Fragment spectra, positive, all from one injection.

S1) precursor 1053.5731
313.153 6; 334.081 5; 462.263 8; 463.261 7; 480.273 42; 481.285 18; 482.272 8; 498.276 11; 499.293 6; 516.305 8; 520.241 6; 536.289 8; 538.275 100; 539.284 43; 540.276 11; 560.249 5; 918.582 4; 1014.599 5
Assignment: The ion is C52H90N2NaO14S2+. This scan alone may not settle the call. Much of the strong signal is not assigned to this ion. Retention 4.4 min.

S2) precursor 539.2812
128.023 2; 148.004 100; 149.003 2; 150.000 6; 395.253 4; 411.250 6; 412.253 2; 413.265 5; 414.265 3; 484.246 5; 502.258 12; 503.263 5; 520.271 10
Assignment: Likely Taurocholic acid, CC(CCC(=O)NCCS(=O)(=O)O)C1CCC2C3C(O)CC4CC(O)CCC4(C)C3CC(O)C12C or a close isomer (C26H45NO7S, [M+Na]+). Likely class: Steroids and steroid derivatives. What was isolated is the M+1 isotope of that ion. (p = 0.86). Retention 4.4 min.

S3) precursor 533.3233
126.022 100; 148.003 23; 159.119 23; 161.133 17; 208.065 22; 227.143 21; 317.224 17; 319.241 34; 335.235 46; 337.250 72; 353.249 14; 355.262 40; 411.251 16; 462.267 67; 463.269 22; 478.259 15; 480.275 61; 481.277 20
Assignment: Tentatively taurohyocholic acid, CC(CCC(=O)NCCS(=O)(=O)O)C1CCC2C3C(O)C(O)C4CC(O)CCC4(C)C3CCC12C (C26H45NO7S, [M+NH4]+). Likely class: Steroids and steroid derivatives. (p = 0.65). Retention 4.4 min.
Annotated peaks: 462.267: C26H40NO4S+ loss of H9NO3; 317.224: C16H33N2O2S+; 227.143: C16H19O+; 208.065: C7H14NO4S+; 161.133: C12H17+; 126.022: C2H8NO3S+
Candidates for C26H45NO7S [M+NH4]+, with the chance of each: taurohyocholic acid, CC(CCC(=O)NCCS(=O)(=O)O)C1CCC2C3C(O)C(O)C4CC(O)CCC4(C)C3CCC12C, p=0.65; CC(CCC(=O)NCCS(=O)(=O)O)C1CCC2C3(O)CCC4CC(O)CCC4(C)C3CC(O)C12C, p=0.05; something else, p=0.30

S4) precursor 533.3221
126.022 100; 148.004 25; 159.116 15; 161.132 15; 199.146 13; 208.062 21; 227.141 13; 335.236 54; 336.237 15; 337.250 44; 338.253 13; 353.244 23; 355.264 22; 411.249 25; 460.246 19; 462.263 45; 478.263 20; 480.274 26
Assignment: [M+NH4]+ of C26H45NO7S; a weak lead is taurohyocholic acid, CC(CCC(=O)NCCS(=O)(=O)O)C1CCC2C3C(O)C(O)C4CC(O)CCC4(C)C3CCC12C or something close to it. (p = 0.60). Retention 4.5 min.
Annotated peaks: 460.246: C23H40O7S+•; 411.249: C21H35N2O6+; 355.264: C24H35O2+; 353.244: C19H33N2O4+; 227.141: C11H19N2O3+; 208.062: C10H10NO4+; 161.132: C12H17+; 126.022: C2H8NO3S+
Candidates for C26H45NO7S [M+NH4]+, with the chance of each: taurohyocholic acid, CC(CCC(=O)NCCS(=O)(=O)O)C1CCC2C3C(O)C(O)C4CC(O)CCC4(C)C3CCC12C, p=0.34; CC(CCC(=O)NCCS(=O)(=O)O)C1CCC2C3(O)CCC4CC(O)CCC4(C)C3CC(O)C12C, p=0.11; Taurocholic acid, CC(CCC(=O)NCCS(=O)(=O)O)C1CCC2C3C(O)CC4CC(O)CCC4(C)C3CC(O)C12C, p=0.05; CC(CCC(=O)NCCS(=O)(=O)O)C1CCC2C3C(O)CC4CC(O)CCC4(C)C3(O)CCC12C, p=0.05; CC(CCC(=O)NCCS(=O)(=O)O)C1CCC2(O)C3C(O)CC4CC(O)CCC4(C)C3CCC12C, p=0.05; something else, p=0.40

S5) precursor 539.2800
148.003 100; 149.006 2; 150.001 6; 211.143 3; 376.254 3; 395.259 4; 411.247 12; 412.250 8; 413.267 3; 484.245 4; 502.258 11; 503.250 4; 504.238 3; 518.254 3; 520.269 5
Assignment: Ion formula probably C26H45NNaO7S+. What was isolated is the M+1 isotope of that ion. (p = 0.84). Retention 4.5 min.

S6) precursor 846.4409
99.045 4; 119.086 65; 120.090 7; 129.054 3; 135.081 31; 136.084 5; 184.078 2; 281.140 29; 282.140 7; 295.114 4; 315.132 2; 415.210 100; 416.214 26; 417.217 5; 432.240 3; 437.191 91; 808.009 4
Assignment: Ion formula probably C48H64NO12+. Another ion of the same compound would help confirm this. (p = 0.63). Retention 6.0 min.
Annotated peaks: 437.191: C33H25O+; 415.210: C24H31O6+; 295.114: C22H15O+; 281.140: C15H21O5+; 135.081: C9H11O+; 119.086: C9H11+

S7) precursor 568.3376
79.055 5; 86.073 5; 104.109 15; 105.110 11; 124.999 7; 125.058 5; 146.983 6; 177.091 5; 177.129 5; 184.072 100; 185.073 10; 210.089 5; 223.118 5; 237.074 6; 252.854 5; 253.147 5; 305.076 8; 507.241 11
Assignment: Tentatively the lipid LPC 22:6 (C30H50NO7P, [M+H]+). (p = 0.65). Retention 6.4 min.
Annotated peaks: 210.089: C7H17NO4P+; 184.072: C5H15NO4P+; 177.129: C12H17O+; 177.091: C11H13O2+; 79.055: C6H7+

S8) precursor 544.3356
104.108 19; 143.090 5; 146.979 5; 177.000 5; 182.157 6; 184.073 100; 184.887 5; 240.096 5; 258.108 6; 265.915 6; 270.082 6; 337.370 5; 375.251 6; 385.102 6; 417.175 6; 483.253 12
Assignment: Likely formula C28H50NO7P ([M+H]+, ion C28H51NO7P+). Likely class: Glycerophospholipids. (p = 0.90). Retention 6.4 min.
Annotated peaks: 375.251: C23H35O4+; 184.073: C5H15NO4P+; 104.108: C5H14NO+

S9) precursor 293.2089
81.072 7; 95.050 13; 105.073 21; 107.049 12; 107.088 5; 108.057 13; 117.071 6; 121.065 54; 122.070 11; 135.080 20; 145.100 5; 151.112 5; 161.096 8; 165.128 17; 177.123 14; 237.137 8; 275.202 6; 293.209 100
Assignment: Mass differences fit H2O to 275.202. No confident formula. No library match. Retention 6.5 min.

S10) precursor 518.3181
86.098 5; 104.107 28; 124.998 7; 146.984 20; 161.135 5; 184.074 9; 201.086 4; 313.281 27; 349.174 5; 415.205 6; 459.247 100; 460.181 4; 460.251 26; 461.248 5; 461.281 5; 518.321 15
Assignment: Tentatively the lipid LPC 16:0 (C24H50NO7P, [M+Na]+). (p = 0.64). Retention 6.6 min.
Annotated peaks: 518.321: C24H50NNaO7P+ (precursor); 459.247: C21H41NaO7P+ loss of C3H9N; 349.174: C14H31NaO6P+; 146.984: C4H4O4P+; 104.107: C5H14NO+

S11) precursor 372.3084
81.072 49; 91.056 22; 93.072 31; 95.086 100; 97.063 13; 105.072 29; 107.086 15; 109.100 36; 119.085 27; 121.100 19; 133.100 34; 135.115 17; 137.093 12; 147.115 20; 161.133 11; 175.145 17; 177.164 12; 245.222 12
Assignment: Likely the lipid MG 18:2 (C21H38O4, [M+NH4]+). (p = 0.89). Retention 7.9 min.
Annotated peaks: 177.164: C13H21+; 161.133: C12H17+; 133.100: C10H13+; 119.085: C9H11+; 109.100: C8H13+; 107.086: C8H11+; 95.086: C7H11+

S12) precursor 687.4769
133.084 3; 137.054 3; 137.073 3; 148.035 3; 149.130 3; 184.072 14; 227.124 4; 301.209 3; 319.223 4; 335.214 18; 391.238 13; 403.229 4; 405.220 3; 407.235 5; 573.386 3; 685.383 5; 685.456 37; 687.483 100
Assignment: No confident formula. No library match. Retention 8.8 min.

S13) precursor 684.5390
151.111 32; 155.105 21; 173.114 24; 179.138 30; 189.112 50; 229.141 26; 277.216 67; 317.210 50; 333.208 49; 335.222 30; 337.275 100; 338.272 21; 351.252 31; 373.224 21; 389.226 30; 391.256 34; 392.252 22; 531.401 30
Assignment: No confident formula. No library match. Retention 8.9 min.

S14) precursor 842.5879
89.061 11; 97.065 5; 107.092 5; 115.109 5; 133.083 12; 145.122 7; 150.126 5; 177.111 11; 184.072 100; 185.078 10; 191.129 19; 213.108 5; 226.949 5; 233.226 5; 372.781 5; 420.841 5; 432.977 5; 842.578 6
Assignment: Ion formula probably C46H85NO10P+. Likely class: Glycerophospholipids. (p = 0.76). Retention 9.1 min.
Annotated peaks: 233.226: C17H29+; 191.129: C9H19O4+; 184.072: C5H15NO4P+; 145.122: C8H17O2+; 97.065: C6H9O+

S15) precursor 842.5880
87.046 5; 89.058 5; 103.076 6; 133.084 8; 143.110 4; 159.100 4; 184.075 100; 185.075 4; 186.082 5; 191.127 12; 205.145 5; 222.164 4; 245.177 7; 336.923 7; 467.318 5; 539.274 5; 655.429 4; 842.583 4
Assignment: Ion formula probably C46H85NO10P+. Likely class: Glycerophospholipids. (p = 0.56). Retention 9.3 min.
Annotated peaks: 842.583: C46H85NO10P+ (precursor); 245.177: C13H25O4+; 205.145: C10H21O4+; 191.127: C9H19O4+; 103.076: C5H11O2+

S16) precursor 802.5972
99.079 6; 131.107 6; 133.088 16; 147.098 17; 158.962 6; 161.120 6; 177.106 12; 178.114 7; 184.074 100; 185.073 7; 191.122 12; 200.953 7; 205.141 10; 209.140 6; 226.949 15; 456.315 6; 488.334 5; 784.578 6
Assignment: Tentatively the lipid PC 36:2;O (C44H84NO9P, [M+H]+). This scan alone may not settle the call. (p = 0.61). Retention 9.4 min.
Annotated peaks: 488.334: C22H51NO8P+; 209.140: C9H21O5+; 184.074: C5H15NO4P+; 131.107: C7H15O2+

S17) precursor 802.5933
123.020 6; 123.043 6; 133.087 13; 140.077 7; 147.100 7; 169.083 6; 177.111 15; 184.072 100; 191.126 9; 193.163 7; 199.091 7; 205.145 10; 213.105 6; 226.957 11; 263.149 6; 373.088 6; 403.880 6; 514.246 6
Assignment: Tentatively the lipid PC 36:2;O (C44H84NO9P, [M+H]+). (p = 0.65). Retention 9.4 min.
Annotated peaks: 263.149: C12H23O6+; 205.145: C10H21O4+; 184.072: C5H15NO4P+; 123.043: C7H7O2+; 123.020: C3H8O3P+

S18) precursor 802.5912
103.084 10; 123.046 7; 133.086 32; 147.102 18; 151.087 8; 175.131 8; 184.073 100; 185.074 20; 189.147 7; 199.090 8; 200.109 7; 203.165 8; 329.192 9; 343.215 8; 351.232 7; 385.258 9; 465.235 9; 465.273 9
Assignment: Likely the lipid PC 36:2;O (C44H84NO9P, [M+H]+). (p = 0.76). Retention 9.6 min.
Annotated peaks: 385.258: C21H37O6+; 329.192: C24H25O+; 203.165: C11H23O3+; 184.073: C5H15NO4P+; 147.102: C7H15O3+

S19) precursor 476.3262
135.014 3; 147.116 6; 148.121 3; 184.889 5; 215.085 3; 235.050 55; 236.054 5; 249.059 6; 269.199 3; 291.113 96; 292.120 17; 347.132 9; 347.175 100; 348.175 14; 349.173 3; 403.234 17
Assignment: The ion is C28H47NO3P+. This scan alone may not settle the call. Retention 9.7 min.

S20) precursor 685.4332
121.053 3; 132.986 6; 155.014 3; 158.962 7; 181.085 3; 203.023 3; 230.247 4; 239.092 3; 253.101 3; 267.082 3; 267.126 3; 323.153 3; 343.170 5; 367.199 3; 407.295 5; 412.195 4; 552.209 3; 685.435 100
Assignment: Ion formula probably C42H63NaO4P+. Another ion of the same compound would help confirm this. Retention 12.0 min.

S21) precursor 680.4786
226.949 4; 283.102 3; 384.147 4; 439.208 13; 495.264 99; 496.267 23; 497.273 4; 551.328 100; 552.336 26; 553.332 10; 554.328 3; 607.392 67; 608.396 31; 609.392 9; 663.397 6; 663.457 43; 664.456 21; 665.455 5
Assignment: [M+NH4]+ of C42H63O4P, probably Tris(2,4-di-tert-butylphenyl)phosphate, CC(C)(C)c1ccc(OP(=O)(Oc2ccc(C(C)(C)C)cc2C(C)(C)C)Oc2ccc(C(C)(C)C)cc2C(C)(C)C)c(C(C)(C)C)c1. Likely class: Organic phosphoric acids and derivatives. (p = 0.80). Retention 12.1 min.
Annotated peaks: 663.457: C42H64O4P+ loss of NH3; 607.392: C38H56O4P+ loss of C4H11N; 552.336: C34H49O4P+•; 551.328: C34H48O4P+; 495.264: C30H40O4P+
Candidates for C42H63O4P [M+NH4]+, with the chance of each: Tris(2,4-di-tert-butylphenyl)phosphate, CC(C)(C)c1ccc(OP(=O)(Oc2ccc(C(C)(C)C)cc2C(C)(C)C)Oc2ccc(C(C)(C)C)cc2C(C)(C)C)c(C(C)(C)C)c1, p=0.80; something else, p=0.20

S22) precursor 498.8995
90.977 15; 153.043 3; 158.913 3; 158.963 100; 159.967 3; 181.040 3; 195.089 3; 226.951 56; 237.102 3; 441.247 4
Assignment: Reads as inorganic or metal-containing ion. (p = 0.80). Retention 13.2 min.

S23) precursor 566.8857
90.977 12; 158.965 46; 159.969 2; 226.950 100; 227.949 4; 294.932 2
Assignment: Reads as inorganic or metal-containing ion. (p = 0.80). Retention 13.3 min.

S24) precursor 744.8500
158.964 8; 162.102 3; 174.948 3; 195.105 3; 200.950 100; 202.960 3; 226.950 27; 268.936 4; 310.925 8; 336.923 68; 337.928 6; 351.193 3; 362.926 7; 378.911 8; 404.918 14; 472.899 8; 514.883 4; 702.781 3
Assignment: Likely salt cluster ion: C8H13O22PNa11+. (p = 0.62). Retention 13.3 min.

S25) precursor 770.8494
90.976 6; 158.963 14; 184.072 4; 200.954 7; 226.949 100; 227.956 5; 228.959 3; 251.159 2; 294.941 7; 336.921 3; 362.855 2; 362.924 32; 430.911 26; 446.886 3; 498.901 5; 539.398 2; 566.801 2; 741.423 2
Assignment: Likely salt cluster ion: C11H7O18F6Na10+. This scan alone may not settle the call. (p = 0.88). Retention 13.3 min.

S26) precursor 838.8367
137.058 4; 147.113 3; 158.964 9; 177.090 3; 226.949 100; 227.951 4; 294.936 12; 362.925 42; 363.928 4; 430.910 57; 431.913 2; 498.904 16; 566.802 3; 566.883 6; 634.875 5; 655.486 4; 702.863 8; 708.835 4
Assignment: Likely salt cluster ion: C12H8O20F6Na11+. (p = 0.89). Retention 13.3 min.

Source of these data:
Organism or sample type: Mus musculus
Acquired on: maXis 4G
Material: gallbladder
Extract: methanol-water (7:3)
Treatment: vehicle
Data set: Bile acids gavage experiment
Tags: bile acids, mice
